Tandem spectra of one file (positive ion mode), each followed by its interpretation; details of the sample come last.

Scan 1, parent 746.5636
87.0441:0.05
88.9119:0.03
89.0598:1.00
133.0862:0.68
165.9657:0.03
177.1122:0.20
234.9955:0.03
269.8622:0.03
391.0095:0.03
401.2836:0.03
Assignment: Likely formula C37H76O13 ([M+NH4]+, ion C37H80NO13+). Class: Organooxygen compounds. tR 7.1 min.
Candidates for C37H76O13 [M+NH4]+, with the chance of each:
CCCCCCCCCCCCCOCCOCCOCCOCCOCCOCCOCCOCCOCCOCCOCCOCCO (46%)
CC(C)CCCCCCCCCCOCCOCCOCCOCCOCCOCCOCCOCCOCCOCCOCCOCCO (4%)
none of these (50%)
Annotated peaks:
177.1122: C8H17O4+
133.0862: C6H13O3+
89.0598: C4H9O2+
87.0441: C4H7O2+

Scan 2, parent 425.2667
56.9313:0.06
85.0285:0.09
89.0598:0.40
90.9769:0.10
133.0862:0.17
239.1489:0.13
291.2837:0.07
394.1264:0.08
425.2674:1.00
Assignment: Ion formula probably C20H42O7P+. A better scan would help confirm this. tR 7.1 min.
Candidates, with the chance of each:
CCCCCCCCCCCCOCCOCCOCCOCCOP(=O)(O)O as [M+H-H2O]+ (15%)
2-(2-phosphonooxyethoxy)ethyl hexadecanoate, CCCCCCCCCCCCCCCC(=O)OCCOCCOP(=O)(O)O as [M+H]+ (3%)
none of these (82%)
Annotated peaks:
425.2674: C20H42O7P+ (precursor)
133.0862: C6H13O3+
89.0598: C4H9O2+
85.0285: C4H5O2+

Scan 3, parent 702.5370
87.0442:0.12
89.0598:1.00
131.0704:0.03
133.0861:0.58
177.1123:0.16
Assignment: Ion formula probably C35H76NO12+. tR 7.1 min.
Candidates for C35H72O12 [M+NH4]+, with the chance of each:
CCCCCCCCCCCCCOCCOCCOCCOCCOCCOCCOCCOCCOCCOCCOCCO (41%)
none of these (59%)
Annotated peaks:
177.1123: C8H17O4+
133.0861: C6H13O3+
89.0598: C4H9O2+
87.0442: C4H7O2+

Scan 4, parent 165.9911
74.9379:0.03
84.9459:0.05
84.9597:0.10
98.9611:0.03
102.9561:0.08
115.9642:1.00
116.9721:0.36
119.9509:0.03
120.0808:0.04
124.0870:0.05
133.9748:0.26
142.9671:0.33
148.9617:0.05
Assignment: Reads as inorganic or metal-containing ion. tR 7.2 min.

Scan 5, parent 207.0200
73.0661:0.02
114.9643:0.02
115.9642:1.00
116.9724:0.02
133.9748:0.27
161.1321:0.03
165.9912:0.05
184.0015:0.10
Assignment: Reads as inorganic or metal-containing ion. A better scan would help confirm this. tR 7.2 min.

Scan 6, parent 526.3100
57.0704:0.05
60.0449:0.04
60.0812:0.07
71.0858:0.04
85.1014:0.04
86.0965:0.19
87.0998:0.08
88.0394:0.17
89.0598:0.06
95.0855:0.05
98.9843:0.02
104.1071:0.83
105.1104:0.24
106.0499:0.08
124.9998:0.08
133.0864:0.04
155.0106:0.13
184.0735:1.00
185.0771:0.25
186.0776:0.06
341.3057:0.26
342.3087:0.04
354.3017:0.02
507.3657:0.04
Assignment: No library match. No confident formula. Small ions: 106.0499 C3H8NO3+, 104.1071 C5H14NO+, 95.0855 C7H11+, 89.0598 C4H9O2+, 88.0394 C3H6NO2+, 86.0965 C5H12N+, 60.0812 C3H10N+. tR 7.2 min.

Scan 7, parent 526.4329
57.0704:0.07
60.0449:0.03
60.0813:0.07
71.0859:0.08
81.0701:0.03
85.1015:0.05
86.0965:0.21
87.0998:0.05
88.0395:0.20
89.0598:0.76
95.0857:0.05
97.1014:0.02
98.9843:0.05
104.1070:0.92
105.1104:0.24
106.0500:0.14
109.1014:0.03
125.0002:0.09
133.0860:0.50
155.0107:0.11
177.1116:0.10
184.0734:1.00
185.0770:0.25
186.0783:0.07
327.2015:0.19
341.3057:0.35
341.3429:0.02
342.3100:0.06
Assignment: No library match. No confident formula. Small ions: 133.0860 C6H13O3+, 106.0500 C3H8NO3+, 104.1070 C5H14NO+, 89.0598 C4H9O2+, 88.0395 C3H6NO2+, 86.0965 C5H12N+, 85.1015 C6H13+, 71.0859 C5H11+, 60.0813 C3H10N+, 57.0704 C4H9+. tR 7.2 min.

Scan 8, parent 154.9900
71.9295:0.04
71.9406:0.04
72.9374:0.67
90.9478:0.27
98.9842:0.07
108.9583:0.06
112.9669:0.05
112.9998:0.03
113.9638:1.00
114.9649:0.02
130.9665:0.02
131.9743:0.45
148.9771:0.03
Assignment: Reads as inorganic or metal-containing ion. tR 7.2 min.

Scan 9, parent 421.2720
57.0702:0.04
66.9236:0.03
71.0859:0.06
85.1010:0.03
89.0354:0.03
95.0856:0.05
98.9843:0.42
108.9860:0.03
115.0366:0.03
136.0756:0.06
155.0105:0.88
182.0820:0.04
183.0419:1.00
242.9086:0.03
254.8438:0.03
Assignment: Ion formula probably C21H42O6P+. tR 7.2 min.
Annotated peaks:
183.0419: C5H12O5P+
155.0105: C3H8O5P+
98.9843: H4O4P+
95.0856: C7H11+
71.0859: C5H11+
57.0702: C4H9+

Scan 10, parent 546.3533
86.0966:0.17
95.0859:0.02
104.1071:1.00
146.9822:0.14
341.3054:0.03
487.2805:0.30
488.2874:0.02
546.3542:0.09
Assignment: Likely formula C26H54NO7P ([M+Na]+, ion C26H54NNaO7P+). tR 7.3 min.
Annotated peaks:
546.3542: C26H54NNaO7P+ (precursor)
487.2805: C23H45NaO7P+ (C3H9N lost)
146.9822: C2H5NaO4P+
104.1071: C5H14NO+
86.0966: C5H12N+

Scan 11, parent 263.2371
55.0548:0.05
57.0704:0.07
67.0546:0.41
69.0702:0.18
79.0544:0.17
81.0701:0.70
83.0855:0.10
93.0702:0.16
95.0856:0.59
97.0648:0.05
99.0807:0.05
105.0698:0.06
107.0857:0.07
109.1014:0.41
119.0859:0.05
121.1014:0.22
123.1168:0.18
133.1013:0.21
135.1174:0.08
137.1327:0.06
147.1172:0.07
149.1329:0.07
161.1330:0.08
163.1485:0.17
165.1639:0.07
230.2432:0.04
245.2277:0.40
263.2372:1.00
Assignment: Ion formula C18H31O+; adduct and structure open. Class: Fatty Acyls. tR 7.3 min.
Annotated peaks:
263.2372: C18H31O+ (precursor)
165.1639: C12H21+ (C6H10O lost)
163.1485: C12H19+ (C6H12O lost)
161.1330: C12H17+ (C6H14O lost)
149.1329: C11H17+ (C7H14O lost)
147.1172: C11H15+ (C7H16O lost)
137.1327: C10H17+ (C8H14O lost)
135.1174: C10H15+ (C8H16O lost)
133.1013: C10H13+ (C8H18O lost)
123.1168: C9H15+ (C9H16O lost)
121.1014: C9H13+ (C9H18O lost)
119.0859: C9H11+ (C9H20O lost)
109.1014: C8H13+ (C10H18O lost)
107.0857: C8H11+ (C10H20O lost)
105.0698: C8H9+ (C10H22O lost)
99.0807: C6H11O+ (C12H20 lost)
97.0648: C6H9O+ (C12H22 lost)
95.0856: C7H11+ (C11H20O lost)
93.0702: C7H9+ (C11H22O lost)
83.0855: C6H11+ (C12H20O lost)
81.0701: C6H9+ (C12H22O lost)
79.0544: C6H7+ (C12H24O lost)
69.0702: C5H9+ (C13H22O lost)
67.0546: C5H7+ (C13H24O lost)
57.0704: C4H9+
55.0548: C4H7+

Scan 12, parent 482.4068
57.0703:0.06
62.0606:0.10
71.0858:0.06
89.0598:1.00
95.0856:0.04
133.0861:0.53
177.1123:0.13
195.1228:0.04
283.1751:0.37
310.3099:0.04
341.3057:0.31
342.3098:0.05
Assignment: Likely formula C25H52O7 ([M+NH4]+, ion C25H56NO7+). Class: Organooxygen compounds. tR 7.3 min.
Candidates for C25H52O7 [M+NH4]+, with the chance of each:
CCCCCCCCCCCCCOCCOCCOCCOCCOCCOCCO (28%)
CCCCCCCCCCCC(C)OCCOCCOCCOCCOCCOCCO (in silico) (6%)
none of these (66%)
Annotated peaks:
283.1751: C12H27O7+ (C13H29N lost)
95.0856: C7H11+
71.0858: C5H11+
57.0703: C4H9+

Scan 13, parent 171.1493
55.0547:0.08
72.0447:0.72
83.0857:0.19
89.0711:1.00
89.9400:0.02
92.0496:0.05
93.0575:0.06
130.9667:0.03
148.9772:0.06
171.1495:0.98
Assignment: Likely formula C9H18N2O ([M+H]+, ion C9H19N2O+). tR 7.4 min.
Candidates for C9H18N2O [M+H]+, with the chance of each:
3-Cyclohexyl-1,1-dimethylurea, CN(C)C(=O)NC1CCCCC1 (28%)
none of these (72%)
Annotated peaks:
171.1495: C9H19N2O+ (precursor)
92.0496: C6H6N+ (C3H13NO lost)
89.0711: C3H9N2O+ (C6H10 lost)
83.0857: C6H11+ (C3H8N2O lost)
72.0447: C3H6NO+ (C6H13N lost)
55.0547: C4H7+ (C5H12N2O lost)

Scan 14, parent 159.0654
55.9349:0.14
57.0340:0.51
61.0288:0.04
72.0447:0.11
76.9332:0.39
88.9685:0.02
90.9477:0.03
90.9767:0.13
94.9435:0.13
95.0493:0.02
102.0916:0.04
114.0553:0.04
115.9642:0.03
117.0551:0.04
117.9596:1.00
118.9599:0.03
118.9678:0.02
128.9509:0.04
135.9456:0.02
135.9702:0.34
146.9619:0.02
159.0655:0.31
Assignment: Likely formula C7H10O4 ([M+H]+, ion C7H11O4+). tR 7.4 min.

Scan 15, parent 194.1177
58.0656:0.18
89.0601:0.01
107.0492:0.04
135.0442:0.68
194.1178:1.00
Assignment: [M]+ of C11H16NO2; best candidate, uncertain: (4-carboxyphenyl)methyl-trimethylazanium, C[N+](C)(C)Cc1ccc(C(=O)O)cc1. tR 7.5 min.
Candidates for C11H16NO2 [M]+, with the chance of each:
(4-carboxyphenyl)methyl-trimethylazanium, C[N+](C)(C)Cc1ccc(C(=O)O)cc1 (58%)
(3-carboxyphenyl)methyl-trimethylazanium, C[N+](C)(C)Cc1cccc(C(=O)O)c1 (6%)
none of these (36%)
Annotated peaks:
194.1178: C11H16NO2+ (precursor)
135.0442: C8H7O2+ (C3H9N lost)
107.0492: C7H7O+ (C4H9NO lost)
58.0656: C3H8N+ (C8H8O2 lost)

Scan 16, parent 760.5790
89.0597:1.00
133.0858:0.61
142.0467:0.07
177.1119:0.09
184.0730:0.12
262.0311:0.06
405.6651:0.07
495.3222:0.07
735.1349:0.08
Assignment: [M+NH4]+ of C38H78O13; a weak lead is CCCCCCCCCCCCCCOCCOCCOCCOCCOCCOCCOCCOCCOCCOCCOCCOCCO or something close to it. Class: Organooxygen compounds. tR 7.5 min.
Candidates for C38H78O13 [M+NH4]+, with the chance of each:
CCCCCCCCCCCCCCOCCOCCOCCOCCOCCOCCOCCOCCOCCOCCOCCOCCO (63%)
none of these (37%)
Annotated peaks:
184.0730: C9H12O4+•
177.1119: C8H17O4+
133.0858: C6H13O3+
89.0597: C4H9O2+

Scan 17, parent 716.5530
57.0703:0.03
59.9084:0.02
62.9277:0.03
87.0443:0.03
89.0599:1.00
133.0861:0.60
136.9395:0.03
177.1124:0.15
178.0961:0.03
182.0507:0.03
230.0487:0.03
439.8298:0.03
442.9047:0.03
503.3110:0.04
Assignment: Likely formula C36H74O12 ([M+NH4]+, ion C36H78NO12+). Class: Organooxygen compounds. tR 7.5 min.
Candidates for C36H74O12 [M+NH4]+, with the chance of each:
CCCCCCCCCCCCCCOCCOCCOCCOCCOCCOCCOCCOCCOCCOCCOCCO (46%)
none of these (54%)
Annotated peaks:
177.1124: C8H17O4+
133.0861: C6H13O3+
89.0599: C4H9O2+

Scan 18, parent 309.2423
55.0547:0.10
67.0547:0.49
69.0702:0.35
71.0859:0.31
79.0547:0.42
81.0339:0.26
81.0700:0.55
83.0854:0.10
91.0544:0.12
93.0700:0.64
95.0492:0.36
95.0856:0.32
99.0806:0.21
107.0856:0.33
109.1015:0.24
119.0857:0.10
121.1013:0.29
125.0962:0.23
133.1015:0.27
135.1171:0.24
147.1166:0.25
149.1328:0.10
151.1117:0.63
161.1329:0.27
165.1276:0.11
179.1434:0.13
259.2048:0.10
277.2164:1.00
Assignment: Probably FA 18:3;O methyl ester, C19H32O3, as [M+H]+. tR 7.5 min.
Annotated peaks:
277.2164: C18H29O2+ (CH4O lost)
179.1434: C12H19O+ (C7H14O2 lost)
165.1276: C11H17O+ (C8H16O2 lost)
161.1329: C12H17+ (C7H16O3 lost)
151.1117: C10H15O+ (C9H18O2 lost)
149.1328: C11H17+ (C8H16O3 lost)
147.1166: C11H15+ (C8H18O3 lost)
135.1171: C10H15+ (C9H18O3 lost)
133.1015: C10H13+ (C9H20O3 lost)
125.0962: C8H13O+ (C11H20O2 lost)
121.1013: C9H13+ (C10H20O3 lost)
119.0857: C9H11+ (C10H22O3 lost)
109.1015: C8H13+
107.0856: C8H11+
99.0806: C6H11O+
95.0856: C7H11+
95.0492: C6H7O+
93.0700: C7H9+
91.0544: C7H7+
83.0854: C6H11+
81.0700: C6H9+
81.0339: C5H5O+
79.0547: C6H7+
71.0859: C5H11+
69.0702: C5H9+
67.0547: C5H7+
55.0547: C4H7+

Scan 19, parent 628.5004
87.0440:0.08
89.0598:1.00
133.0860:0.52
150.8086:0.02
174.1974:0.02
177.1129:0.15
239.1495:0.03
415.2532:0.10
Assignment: [M+NH4]+ of C32H66O10; a weak lead is CCCCCCCCCCCCCCOCCOCCOCCOCCOCCOCCOCCOCCOCCO or something close to it. Class: Organooxygen compounds. tR 7.6 min.
Candidates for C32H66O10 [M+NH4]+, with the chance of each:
CCCCCCCCCCCCCCOCCOCCOCCOCCOCCOCCOCCOCCOCCO (66%)
none of these (34%)
Annotated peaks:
415.2532: C18H39O10+
177.1129: C8H17O4+
133.0860: C6H13O3+
89.0598: C4H9O2+
87.0440: C4H7O2+

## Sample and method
Source: Mus musculus
MS platform: Q Exactive
Preparation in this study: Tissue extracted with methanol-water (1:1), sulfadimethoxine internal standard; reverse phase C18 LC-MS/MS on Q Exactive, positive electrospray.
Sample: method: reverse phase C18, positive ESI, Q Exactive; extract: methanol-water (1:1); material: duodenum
Title: ABX 3D Mouse Plates 1-16
MassIVE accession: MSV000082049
